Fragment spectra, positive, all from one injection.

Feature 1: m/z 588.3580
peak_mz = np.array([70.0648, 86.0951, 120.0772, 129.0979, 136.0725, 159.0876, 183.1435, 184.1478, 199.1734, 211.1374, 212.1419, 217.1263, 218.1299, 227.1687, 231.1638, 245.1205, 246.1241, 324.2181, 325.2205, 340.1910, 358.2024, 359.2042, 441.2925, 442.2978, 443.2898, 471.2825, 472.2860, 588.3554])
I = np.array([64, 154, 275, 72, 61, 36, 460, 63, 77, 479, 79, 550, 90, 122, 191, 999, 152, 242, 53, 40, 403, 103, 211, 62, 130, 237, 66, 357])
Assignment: Small ions: 70.0648 C4H8N+. Retention 280 s.

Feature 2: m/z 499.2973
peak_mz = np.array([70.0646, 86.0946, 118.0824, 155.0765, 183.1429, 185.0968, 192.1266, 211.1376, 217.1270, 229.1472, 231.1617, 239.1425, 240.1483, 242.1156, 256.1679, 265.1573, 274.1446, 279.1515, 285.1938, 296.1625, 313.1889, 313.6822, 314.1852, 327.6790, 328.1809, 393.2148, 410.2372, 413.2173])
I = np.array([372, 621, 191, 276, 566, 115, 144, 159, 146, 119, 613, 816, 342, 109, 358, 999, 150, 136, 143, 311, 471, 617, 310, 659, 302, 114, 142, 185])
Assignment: Small ions: 70.0646 C4H8N+. Retention 275 s.

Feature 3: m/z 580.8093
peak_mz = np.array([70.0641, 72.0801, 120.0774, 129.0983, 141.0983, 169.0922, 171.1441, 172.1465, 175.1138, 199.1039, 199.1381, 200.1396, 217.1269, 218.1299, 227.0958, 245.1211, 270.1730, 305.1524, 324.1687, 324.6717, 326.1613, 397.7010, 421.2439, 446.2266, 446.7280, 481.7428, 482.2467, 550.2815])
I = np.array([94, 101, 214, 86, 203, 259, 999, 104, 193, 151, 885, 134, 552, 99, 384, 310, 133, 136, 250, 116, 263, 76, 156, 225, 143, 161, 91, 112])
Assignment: Small ions: 72.0801 C4H10N+, 70.0641 C4H8N+. Retention 262 s.

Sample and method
Source given for the study: food metagenome
MS platform: maXis
Method: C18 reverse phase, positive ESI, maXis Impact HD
Material: food
Extract: ethanol-water
Study: GFOP - Food - Plate1-26;28
